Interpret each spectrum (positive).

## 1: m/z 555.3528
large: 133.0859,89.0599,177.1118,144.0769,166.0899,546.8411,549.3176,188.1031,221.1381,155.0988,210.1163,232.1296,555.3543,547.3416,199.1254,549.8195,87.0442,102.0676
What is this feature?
Small ions: 89.0599 C4H9O2+, 87.0442 C4H7O2+. Retention time: 11.6 min.

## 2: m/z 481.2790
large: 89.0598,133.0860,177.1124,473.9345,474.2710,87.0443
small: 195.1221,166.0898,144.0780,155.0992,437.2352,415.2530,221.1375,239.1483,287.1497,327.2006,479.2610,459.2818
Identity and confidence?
Small ions: 89.0598 C4H9O2+, 87.0443 C4H7O2+. Retention time: 11.7 min.

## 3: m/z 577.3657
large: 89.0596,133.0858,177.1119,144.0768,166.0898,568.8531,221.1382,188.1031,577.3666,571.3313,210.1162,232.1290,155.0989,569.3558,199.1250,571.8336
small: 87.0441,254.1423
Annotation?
Small ions: 89.0596 C4H9O2+, 87.0441 C4H7O2+. Retention time: 11.8 min.

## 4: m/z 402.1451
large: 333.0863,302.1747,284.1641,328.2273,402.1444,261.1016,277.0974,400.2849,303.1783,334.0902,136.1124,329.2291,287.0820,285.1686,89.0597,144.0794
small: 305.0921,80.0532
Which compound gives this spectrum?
Small ions: 136.1124 C9H14N+, 89.0597 C4H9O2+. Retention time: 11.9 min.

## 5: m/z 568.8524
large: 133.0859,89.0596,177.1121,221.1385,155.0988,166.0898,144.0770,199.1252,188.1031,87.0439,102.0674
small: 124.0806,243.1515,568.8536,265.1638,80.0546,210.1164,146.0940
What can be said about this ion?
Small ions: 89.0596 C4H9O2+, 87.0439 C4H7O2+. Retention time: 11.7 min.

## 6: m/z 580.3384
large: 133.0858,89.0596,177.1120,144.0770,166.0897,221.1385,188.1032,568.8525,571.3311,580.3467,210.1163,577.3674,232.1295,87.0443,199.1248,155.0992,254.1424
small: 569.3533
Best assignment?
Small ions: 89.0596 C4H9O2+, 87.0443 C4H7O2+. Retention time: 11.7 min.

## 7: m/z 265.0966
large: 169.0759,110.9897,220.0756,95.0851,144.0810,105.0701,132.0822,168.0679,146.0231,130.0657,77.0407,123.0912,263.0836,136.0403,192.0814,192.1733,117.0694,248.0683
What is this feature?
Composition C16H13N2O2+; not identified further. A better scan would help confirm this. Retention time: 11.6 min.

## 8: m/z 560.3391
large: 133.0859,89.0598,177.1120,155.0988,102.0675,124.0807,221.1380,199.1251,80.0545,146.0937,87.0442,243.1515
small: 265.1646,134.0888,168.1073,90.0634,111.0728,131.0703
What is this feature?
Small ions: 89.0598 C4H9O2+, 87.0442 C4H7O2+. Retention time: 11.8 min.

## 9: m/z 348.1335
large: 199.1224,279.0759 [C16H11N2O3+ (C4H7N lost)],263.0815 [C16H11N2O2+ (C4H7NO lost)],348.1336 [precursor],251.0816 [C15H11N2O2+ (C5H7NO lost)],200.1254,280.0793,128.0490 [C9H6N+],130.0648 [C9H8N+]
small: 249.0655 [C15H9N2O2+ (C5H9NO lost)],198.1152,152.0338 [C7H6NO3+],136.0395 [C7H6NO2+],146.0227,235.0865 [C15H11N2O+],261.0652 [C16H9N2O2+ (C4H9NO lost)],144.0439 [C9H6NO+],84.0803 [C5H10N+]
Which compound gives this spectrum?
Ion C20H18N3O3+, likely [M+H]+ of C20H17N3O3; structure open. Retention time: 11.5 min.

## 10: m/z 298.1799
large: 298.1794 [precursor],184.1119 [C13H14N+],150.1280 [C10H16N+],103.0542 [C8H7+],105.0701 [C8H9+],79.0558 [C6H7+],169.0878,107.0490 [C7H7O+],185.1163,131.0491 [C9H7O+]
small: 198.1282 [C14H16N+],120.0814 [C8H10N+],151.1310,136.0404 [C7H6NO2+],86.0964 [C5H12N+],248.2361,121.0889,163.1480 [C12H19+]
What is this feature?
Ion C19H24NO2+, likely [M+H]+ of C19H23NO2; structure open. Retention time: 11.7 min.

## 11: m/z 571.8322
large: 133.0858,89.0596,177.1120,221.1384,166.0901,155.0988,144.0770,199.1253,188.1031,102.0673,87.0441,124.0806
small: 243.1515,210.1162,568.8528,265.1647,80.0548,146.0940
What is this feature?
Small ions: 89.0596 C4H9O2+, 87.0441 C4H7O2+. Retention time: 11.8 min.

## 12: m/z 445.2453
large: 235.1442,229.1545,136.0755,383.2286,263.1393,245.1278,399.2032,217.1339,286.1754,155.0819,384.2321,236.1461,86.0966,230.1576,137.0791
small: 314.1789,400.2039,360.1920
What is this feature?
Neutral losses: C2H6O to 399.2032. Small ions: 86.0966 C5H12N+. Retention time: 11.7 min.

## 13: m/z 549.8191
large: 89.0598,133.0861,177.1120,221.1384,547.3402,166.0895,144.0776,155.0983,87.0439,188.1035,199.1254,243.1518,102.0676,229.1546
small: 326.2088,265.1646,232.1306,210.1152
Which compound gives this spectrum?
Small ions: 89.0598 C4H9O2+, 87.0439 C4H7O2+. Retention time: 11.6 min.

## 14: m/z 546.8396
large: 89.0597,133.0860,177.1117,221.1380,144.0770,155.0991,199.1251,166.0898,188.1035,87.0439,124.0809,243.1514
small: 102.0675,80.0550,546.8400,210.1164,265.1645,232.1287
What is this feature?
Small ions: 89.0597 C4H9O2+, 87.0439 C4H7O2+. Retention time: 11.6 min.

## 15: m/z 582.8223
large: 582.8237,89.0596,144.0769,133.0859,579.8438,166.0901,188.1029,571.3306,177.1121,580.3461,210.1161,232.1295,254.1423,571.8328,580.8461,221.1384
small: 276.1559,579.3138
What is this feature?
Small ions: 89.0596 C4H9O2+. Retention time: 11.8 min.

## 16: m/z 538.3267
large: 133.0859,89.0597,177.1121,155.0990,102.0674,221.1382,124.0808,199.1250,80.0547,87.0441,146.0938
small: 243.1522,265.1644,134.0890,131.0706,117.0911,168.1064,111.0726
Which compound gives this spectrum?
Small ions: 89.0597 C4H9O2+, 87.0441 C4H7O2+. Retention time: 11.6 min.

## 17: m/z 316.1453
large: 316.1443 [precursor],170.0976 [C12H12N+],144.0799
small: 273.1010 [C18H13N2O+ (C2H5N lost)],103.0541 [C8H7+],299.1165 [C20H15N2O+ (NH3 lost)],152.0559,248.0943,105.0699 [C8H9+],272.0954,247.0867 [C16H11N2O+ (C4H7N lost)],314.1291,288.1603,81.0732,244.1142 [C18H14N+ (C2H4N2O lost)],287.1196 [C19H15N2O+ (CH3N lost)],79.0539 [C6H7+],85.0474
Identity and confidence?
Best ion formula, uncertain: C20H18N3O+. This ion alone may not settle the call. Retention time: 11.5 min.

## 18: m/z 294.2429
large: 178.1589 [C12H20N+],105.0698 [C8H9+],292.2267,294.2420 [precursor],248.2375 [C17H30N+ (CH2O2 lost)],179.1618,149.1195,148.1119 [C10H14N+],268.1324
small: 150.1273 [C10H16N+],180.1741 [C12H22N+],144.0809,79.0547 [C6H7+],103.0543 [C8H7+],135.1043,106.0732,134.0978,77.0401
What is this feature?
Ion C18H32NO2+, likely [M+H]+ of C18H31NO2; structure open. Retention time: 11.9 min.

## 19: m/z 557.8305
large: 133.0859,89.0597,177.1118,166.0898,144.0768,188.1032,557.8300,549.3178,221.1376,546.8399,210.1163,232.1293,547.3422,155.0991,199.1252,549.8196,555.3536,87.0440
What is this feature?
Small ions: 89.0597 C4H9O2+, 87.0440 C4H7O2+. Retention time: 11.6 min.

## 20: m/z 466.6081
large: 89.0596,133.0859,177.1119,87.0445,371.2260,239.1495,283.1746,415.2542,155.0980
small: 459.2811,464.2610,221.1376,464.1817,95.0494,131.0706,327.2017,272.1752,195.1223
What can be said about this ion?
Small ions: 89.0596 C4H9O2+, 87.0445 C4H7O2+. Retention time: 11.8 min.

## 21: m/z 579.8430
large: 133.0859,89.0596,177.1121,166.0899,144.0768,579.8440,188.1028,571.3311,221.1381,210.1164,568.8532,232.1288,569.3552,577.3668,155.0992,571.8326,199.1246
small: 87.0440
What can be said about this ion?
Small ions: 89.0596 C4H9O2+, 87.0440 C4H7O2+. Retention time: 11.8 min.

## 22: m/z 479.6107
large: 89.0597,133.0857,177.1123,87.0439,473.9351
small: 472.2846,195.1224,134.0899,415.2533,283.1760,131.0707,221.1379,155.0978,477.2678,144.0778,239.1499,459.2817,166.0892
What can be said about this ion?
Small ions: 89.0597 C4H9O2+, 87.0439 C4H7O2+. Retention time: 11.7 min.

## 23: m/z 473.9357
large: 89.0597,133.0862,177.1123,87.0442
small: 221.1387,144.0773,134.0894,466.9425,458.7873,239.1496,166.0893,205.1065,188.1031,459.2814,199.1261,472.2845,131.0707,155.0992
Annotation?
Small ions: 89.0597 C4H9O2+, 87.0442 C4H7O2+. Retention time: 11.7 min.

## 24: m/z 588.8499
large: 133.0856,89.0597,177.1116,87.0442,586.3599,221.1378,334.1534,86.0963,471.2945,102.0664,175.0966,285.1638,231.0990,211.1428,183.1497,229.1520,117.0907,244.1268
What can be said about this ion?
Small ions: 89.0597 C4H9O2+, 87.0442 C4H7O2+, 86.0963 C5H12N+. Retention time: 11.7 min.

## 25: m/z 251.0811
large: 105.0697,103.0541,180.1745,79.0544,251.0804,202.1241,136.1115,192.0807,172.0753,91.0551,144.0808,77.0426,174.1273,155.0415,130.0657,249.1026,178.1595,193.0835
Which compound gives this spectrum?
Small ions: 130.0657 C9H8N+, 79.0544 C6H7+. Retention time: 11.6 min.

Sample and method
Species: Xenorhabdus eapokensis
Mass spectrometer: impact
Preparation in this study: Culture with XAD-16 resin extracted with n-butanol, dried, taken up in methanol, 1:10 dilution; UltiMate 3000 UPLC with Impact II qTOF, positive ESI, MeCN/0.1% formic acid gradient, MS/MS.
Run details: extract: n-butanol extract of XAD-16 resin; material: bacterial culture extract; method: UPLC-ESI-qTOF Impact II, positive mode
Dataset: Xenorhabdus eapokensis
